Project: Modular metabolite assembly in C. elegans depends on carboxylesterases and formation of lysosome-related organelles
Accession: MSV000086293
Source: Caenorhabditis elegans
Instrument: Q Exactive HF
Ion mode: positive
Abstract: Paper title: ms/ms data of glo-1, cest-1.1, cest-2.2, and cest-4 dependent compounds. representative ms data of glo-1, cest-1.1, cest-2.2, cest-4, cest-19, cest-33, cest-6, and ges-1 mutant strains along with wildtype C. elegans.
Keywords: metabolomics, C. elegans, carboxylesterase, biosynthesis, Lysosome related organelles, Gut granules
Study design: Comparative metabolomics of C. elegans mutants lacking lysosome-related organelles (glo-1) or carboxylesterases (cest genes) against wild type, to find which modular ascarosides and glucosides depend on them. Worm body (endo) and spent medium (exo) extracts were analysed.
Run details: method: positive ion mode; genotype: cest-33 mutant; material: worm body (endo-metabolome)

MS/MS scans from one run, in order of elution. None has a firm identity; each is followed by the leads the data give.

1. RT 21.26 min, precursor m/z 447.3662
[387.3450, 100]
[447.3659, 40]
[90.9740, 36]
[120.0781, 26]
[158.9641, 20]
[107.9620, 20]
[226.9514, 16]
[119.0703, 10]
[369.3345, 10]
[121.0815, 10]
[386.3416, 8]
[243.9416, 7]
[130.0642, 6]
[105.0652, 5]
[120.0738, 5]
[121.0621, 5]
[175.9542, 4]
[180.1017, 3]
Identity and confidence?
Ion formula probably C28H48NO3+. The selected precursor is its M+1 isotope peak.

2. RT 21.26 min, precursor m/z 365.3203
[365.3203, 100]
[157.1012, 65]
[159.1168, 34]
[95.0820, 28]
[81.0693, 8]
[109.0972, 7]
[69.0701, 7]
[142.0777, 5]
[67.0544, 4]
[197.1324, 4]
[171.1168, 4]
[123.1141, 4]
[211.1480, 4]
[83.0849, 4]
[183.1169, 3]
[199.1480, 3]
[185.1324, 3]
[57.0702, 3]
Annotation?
Small ions: 83.0849 C6H11+, 81.0693 C6H9+. Formula: undetermined. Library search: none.

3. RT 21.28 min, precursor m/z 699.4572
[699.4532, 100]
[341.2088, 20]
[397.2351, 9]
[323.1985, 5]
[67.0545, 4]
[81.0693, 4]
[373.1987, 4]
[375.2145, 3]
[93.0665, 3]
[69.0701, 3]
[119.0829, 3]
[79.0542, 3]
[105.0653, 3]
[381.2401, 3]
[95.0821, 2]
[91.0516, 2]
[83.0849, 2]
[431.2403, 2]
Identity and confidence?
Small ions: 105.0653 C3H9N2O2+, 83.0849 C6H11+, 81.0693 C6H9+. Formula: undetermined. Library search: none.
